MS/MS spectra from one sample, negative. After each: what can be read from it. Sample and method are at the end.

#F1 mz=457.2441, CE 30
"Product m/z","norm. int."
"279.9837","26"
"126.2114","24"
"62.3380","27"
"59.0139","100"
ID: Best ion formula, uncertain: C23H37O9-. This ion alone may not settle the call. Estimated probability 0.64. The spectrum may be mixed. Observed at 16.9 min.
Assigned peaks: 59.0139 C2H3O2-

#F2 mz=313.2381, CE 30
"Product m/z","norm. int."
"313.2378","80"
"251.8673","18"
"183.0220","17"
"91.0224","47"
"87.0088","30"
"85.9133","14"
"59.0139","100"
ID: Best ion formula, uncertain: C18H33O4-. Estimated probability 0.57. The spectrum may be mixed. Observed at 16.9 min.
Assigned peaks: 59.0139 C2H3O2-; 87.0088 C3H3O3-; 313.2378 precursor

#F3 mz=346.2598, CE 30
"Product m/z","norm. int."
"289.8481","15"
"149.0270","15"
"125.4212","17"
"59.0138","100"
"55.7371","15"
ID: Best ion formula, uncertain: C18H36NO5-. Estimated probability 0.54. Observed at 16.9 min.
Assigned peaks: 59.0138 C2H3O2-

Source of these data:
Acquired on: Thermo Orbitrap ID-X Tribrid
Run type: pooled QC
Method: negative mode lipidomics, C18
This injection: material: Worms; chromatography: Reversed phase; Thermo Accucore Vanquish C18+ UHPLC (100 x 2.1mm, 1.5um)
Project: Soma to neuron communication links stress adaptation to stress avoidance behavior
